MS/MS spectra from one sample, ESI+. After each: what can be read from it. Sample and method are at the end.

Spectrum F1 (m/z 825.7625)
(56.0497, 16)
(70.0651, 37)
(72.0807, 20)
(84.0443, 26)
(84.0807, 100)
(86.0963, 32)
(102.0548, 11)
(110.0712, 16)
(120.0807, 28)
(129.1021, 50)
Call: By mass alone: 110.0712 C5H8N3+, 102.0548 C4H8NO2+, 86.0963 C5H12N+, 84.0807 C5H10N+, 84.0443 C4H6NO+, 72.0807 C4H10N+, 70.0651 C4H8N+, 56.0497 C3H6N+. Possible markers: 110.0712 (histidine immonium), 86.0963 (leucine or isoleucine immonium), 84.0807 (lysine or pipecolate immonium). RT = 4.3 min

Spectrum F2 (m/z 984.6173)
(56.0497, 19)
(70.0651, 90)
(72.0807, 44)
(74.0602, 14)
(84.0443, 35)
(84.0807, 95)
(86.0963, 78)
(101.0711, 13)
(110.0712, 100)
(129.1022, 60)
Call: By mass alone: 110.0712 C5H8N3+, 101.0711 C4H9N2O+, 86.0963 C5H12N+, 84.0807 C5H10N+, 84.0443 C4H6NO+, 74.0602 C3H8NO+, 72.0807 C4H10N+, 70.0651 C4H8N+, 56.0497 C3H6N+. Possible markers: 110.0712 (histidine immonium), 86.0963 (leucine or isoleucine immonium), 84.0807 (lysine or pipecolate immonium). RT = 4.1 min

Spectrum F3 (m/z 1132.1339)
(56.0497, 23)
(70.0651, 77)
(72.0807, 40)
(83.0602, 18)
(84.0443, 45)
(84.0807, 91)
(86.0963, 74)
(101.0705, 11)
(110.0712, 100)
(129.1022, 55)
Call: By mass alone: 110.0712 C5H8N3+, 101.0705 C4H9N2O+, 86.0963 C5H12N+, 84.0807 C5H10N+, 84.0443 C4H6NO+, 83.0602 C4H7N2+, 72.0807 C4H10N+, 70.0651 C4H8N+, 56.0497 C3H6N+. Possible markers: 110.0712 (histidine immonium), 86.0963 (leucine or isoleucine immonium), 84.0807 (lysine or pipecolate immonium). RT = 4.2 min

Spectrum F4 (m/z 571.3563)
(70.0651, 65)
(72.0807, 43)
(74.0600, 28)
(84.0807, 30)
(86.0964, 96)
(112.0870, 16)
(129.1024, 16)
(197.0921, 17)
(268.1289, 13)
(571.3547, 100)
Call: By mass alone: 112.0870 C5H10N3+, 86.0964 C5H12N+, 84.0807 C5H10N+, 74.0600 C3H8NO+, 72.0807 C4H10N+, 70.0651 C4H8N+. Possible markers: 86.0964 (leucine or isoleucine immonium), 84.0807 (lysine or pipecolate immonium), 70.0651 (proline immonium). RT = 4.1 min

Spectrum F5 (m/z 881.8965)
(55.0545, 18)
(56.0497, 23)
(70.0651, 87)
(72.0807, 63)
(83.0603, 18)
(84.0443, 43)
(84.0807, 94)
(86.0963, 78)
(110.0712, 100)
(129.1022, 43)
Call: By mass alone: 110.0712 C5H8N3+, 86.0963 C5H12N+, 84.0807 C5H10N+, 84.0443 C4H6NO+, 83.0603 C4H7N2+, 72.0807 C4H10N+, 70.0651 C4H8N+, 56.0497 C3H6N+, 55.0545 C4H7+. Possible markers: 110.0712 (histidine immonium), 86.0963 (leucine or isoleucine immonium), 84.0807 (lysine or pipecolate immonium). RT = 4.1 min

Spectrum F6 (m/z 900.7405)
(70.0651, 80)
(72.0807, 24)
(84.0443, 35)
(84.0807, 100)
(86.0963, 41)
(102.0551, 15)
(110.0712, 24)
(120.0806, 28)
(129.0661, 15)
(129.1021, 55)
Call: By mass alone: 129.0661 C5H9N2O2+, 110.0712 C5H8N3+, 102.0551 C4H8NO2+, 86.0963 C5H12N+, 84.0807 C5H10N+, 84.0443 C4H6NO+, 72.0807 C4H10N+, 70.0651 C4H8N+. Possible markers: 110.0712 (histidine immonium), 86.0963 (leucine or isoleucine immonium), 84.0807 (lysine or pipecolate immonium). RT = 4.3 min

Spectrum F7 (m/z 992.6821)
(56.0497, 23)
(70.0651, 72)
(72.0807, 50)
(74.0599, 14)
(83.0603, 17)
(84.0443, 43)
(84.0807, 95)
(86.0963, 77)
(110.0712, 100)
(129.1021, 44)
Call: By mass alone: 110.0712 C5H8N3+, 86.0963 C5H12N+, 84.0807 C5H10N+, 84.0443 C4H6NO+, 83.0603 C4H7N2+, 74.0599 C3H8NO+, 72.0807 C4H10N+, 70.0651 C4H8N+, 56.0497 C3H6N+. Possible markers: 110.0712 (histidine immonium), 86.0963 (leucine or isoleucine immonium), 84.0807 (lysine or pipecolate immonium). RT = 4.1 min

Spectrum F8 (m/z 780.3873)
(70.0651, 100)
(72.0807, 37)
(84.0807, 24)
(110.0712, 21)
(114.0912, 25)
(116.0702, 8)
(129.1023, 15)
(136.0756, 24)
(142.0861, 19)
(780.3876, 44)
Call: Tentative composition C32H55N9NaO12+. This ion alone may not settle the call. RT = 3.9 min.
Peak assignments: 70.0651 C4H8N+; 72.0807 C4H10N+; 84.0807 C5H10N+; 110.0712 C5H8N3+; 114.0912 C6H12NO+; 116.0702 C5H10NO2+; 142.0861 C7H12NO2+; 780.3876 C32H55N9NaO12+ (precursor)

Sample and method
Species: Mus musculus
Instrument: Q Exactive
Preparation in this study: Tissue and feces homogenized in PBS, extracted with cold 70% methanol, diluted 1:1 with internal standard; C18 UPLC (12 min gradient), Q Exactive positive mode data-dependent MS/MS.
Extract: 70% methanol
Material: liver
Dataset: BAAT knockout mouse metabolome
